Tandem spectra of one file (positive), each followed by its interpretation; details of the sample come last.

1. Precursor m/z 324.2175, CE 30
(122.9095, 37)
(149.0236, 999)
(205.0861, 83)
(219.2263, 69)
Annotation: [M+NH4]+ of C18H26O4; probably Dipentyl phthalate, CCCCCOC(=O)c1ccccc1C(=O)OCCCCC or a near isomer. Likely class: Benzene and substituted derivatives. Estimated probability 0.83. Eluted at 8.2 min.
Fragment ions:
  149.0236 = C8H5O3+

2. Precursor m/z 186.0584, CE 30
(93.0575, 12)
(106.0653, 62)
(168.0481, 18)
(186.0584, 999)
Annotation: Best ion formula, uncertain: C8H12NO2S+. This spectrum alone may not be enough to confirm it. Estimated probability 0.82. Eluted at 8.2 min.
Fragment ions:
  186.0584 = precursor
  168.0481 = C8H10NOS+ (loss of H2O)
  106.0653 = C7H8N+ (loss of CH4O2S)
  93.0575 = C6H7N+•

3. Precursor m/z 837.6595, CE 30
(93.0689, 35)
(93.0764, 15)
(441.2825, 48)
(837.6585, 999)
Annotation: [M+Na]+ of C51H90O7; probably Sitoindoside I, CCCCCCCCCCCCCCCC(=O)OCC1OC(OC2CCC3(C)C(=CCC4C3CCC3(C)C(C(C)CCC(CC)C(C)C)CCC43)C2)C(O)C(O)C1O or a near isomer. Eluted at 8.3 min.

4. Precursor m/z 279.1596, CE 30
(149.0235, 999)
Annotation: Tentatively Dibutyl phthalate, CCCCOC(=O)c1ccccc1C(=O)OCCCC or a related isomer (C16H22O4, [M+H]+). Estimated probability 0.61. Eluted at 8.2 min.
Chance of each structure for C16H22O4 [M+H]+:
  Dibutyl phthalate, CCCCOC(=O)c1ccccc1C(=O)OCCCC 0.47
  Diisobutyl phthalate, CC(C)COC(=O)c1ccccc1C(=O)OCC(C)C 0.05
  Octyl hydrogen phthalate, CCCCCCCCOC(=O)c1ccccc1C(=O)O 0.04
  something else 0.44
Fragment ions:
  149.0235 = C8H5O3+

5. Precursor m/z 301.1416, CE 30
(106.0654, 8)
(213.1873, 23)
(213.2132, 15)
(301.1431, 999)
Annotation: Ion formula C16H22NaO4+; adduct and structure open. This ion alone may not settle the call. Eluted at 8.2 min.

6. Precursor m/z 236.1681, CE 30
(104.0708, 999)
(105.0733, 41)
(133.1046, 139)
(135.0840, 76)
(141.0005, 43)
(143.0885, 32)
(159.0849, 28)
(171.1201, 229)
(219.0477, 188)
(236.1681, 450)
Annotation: Candidate ion formulas, none certain: C11H26NO2S+ (69% of fragment height). Assuming C11H26NO2S+: assigned ions: 171.1201 C10H19S+, 135.0840 C6H15OS+, 133.1046 C7H17S+, 104.0708 C4H10NO2+. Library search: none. Eluted at 8.2 min.

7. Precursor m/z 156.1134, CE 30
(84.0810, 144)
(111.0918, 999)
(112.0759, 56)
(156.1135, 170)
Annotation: Likely formula C7H13N3O ([M+H]+, ion C7H14N3O+). Estimated probability 0.71. Eluted at 8.2 min.
Fragment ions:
  156.1135 = precursor
  112.0759 = C6H10NO+ (loss of CH4N2)
  111.0918 = C6H11N2+ (loss of CH3NO)
  84.0810 = C5H10N+ (loss of C2H4N2O)

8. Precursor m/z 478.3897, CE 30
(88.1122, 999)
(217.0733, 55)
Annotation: Best ion formula, uncertain: C29H52NO4+. Estimated probability 0.68. Eluted at 8.1 min.
Fragment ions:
  88.1122 = C5H14N+

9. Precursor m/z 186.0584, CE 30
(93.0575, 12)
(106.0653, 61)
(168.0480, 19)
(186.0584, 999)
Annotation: Best ion formula, uncertain: C8H12NO2S+. This spectrum alone may not be enough to confirm it. Estimated probability 0.82. Eluted at 8.2 min.
Fragment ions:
  186.0584 = precursor
  168.0480 = C8H10NOS+ (loss of H2O)
  106.0653 = C7H8N+ (loss of CH4O2S)
  93.0575 = C6H7N+•

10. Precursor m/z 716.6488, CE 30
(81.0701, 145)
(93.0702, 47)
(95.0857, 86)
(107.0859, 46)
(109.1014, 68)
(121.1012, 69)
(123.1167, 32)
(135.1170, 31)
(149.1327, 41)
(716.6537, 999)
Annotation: Small ions: 149.1327 C11H17+, 135.1170 C10H15+, 123.1167 C9H15+, 121.1012 C9H13+, 109.1014 C8H13+, 107.0859 C8H11+, 95.0857 C7H11+, 93.0702 C7H9+, 81.0701 C6H9+. No formula scored well. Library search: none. Eluted at 8.2 min.

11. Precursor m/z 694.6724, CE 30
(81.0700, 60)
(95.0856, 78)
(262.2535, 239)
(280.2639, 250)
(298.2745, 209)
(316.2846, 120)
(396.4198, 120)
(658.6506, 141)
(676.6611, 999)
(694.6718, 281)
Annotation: Probably Cer 44:1;O3, C44H87NO4, as [M+H]+. Estimated probability 0.71. Eluted at 8.2 min.
Fragment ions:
  694.6718 = precursor
  676.6611 = C44H86NO3+ (loss of H2O)
  658.6506 = C44H84NO2+ (loss of 2 H2O)
  396.4198 = C26H54NO+
  316.2846 = C18H38NO3+
  298.2745 = C18H36NO2+
  280.2639 = C18H34NO+
  262.2535 = C18H32N+
  95.0856 = C7H11+
  81.0700 = C6H9+

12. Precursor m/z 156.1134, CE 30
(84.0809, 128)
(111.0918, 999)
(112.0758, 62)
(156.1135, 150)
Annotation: Likely formula C7H13N3O ([M+H]+, ion C7H14N3O+). Estimated probability 0.71. Eluted at 8.2 min.
Fragment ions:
  156.1135 = precursor
  112.0758 = C6H10NO+ (loss of CH4N2)
  111.0918 = C6H11N2+ (loss of CH3NO)
  84.0809 = C5H10N+ (loss of C2H4N2O)

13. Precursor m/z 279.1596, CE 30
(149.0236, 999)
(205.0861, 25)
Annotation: Tentatively Dibutyl phthalate, CCCCOC(=O)c1ccccc1C(=O)OCCCC or a related isomer (C16H22O4, [M+H]+). Estimated probability 0.61. Eluted at 8.2 min.
Chance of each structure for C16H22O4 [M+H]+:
  Dibutyl phthalate, CCCCOC(=O)c1ccccc1C(=O)OCCCC 0.47
  Diisobutyl phthalate, CC(C)COC(=O)c1ccccc1C(=O)OCC(C)C 0.06
  Octyl hydrogen phthalate, CCCCCCCCOC(=O)c1ccccc1C(=O)O 0.05
  something else 0.42
Fragment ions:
  149.0236 = C8H5O3+

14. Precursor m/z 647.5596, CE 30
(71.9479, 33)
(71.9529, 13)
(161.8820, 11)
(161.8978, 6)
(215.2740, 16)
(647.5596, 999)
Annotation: Ion formula C39H76NaO5+; adduct and structure open. This ion alone may not settle the call. Eluted at 8.1 min.

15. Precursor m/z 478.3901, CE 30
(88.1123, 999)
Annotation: Best ion formula, uncertain: C29H52NO4+. Estimated probability 0.81. Eluted at 8.2 min.
Fragment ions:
  88.1123 = C5H14N+

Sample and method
Source: Arabidopsis thaliana
Acquired on: Thermo Q Exactive HF hybrid Orbitrap
Method: lipidomics, CSH C18, positive mode
Material: plant tissue
Dataset: Arabidopsis Nit1 knockout metabolomics
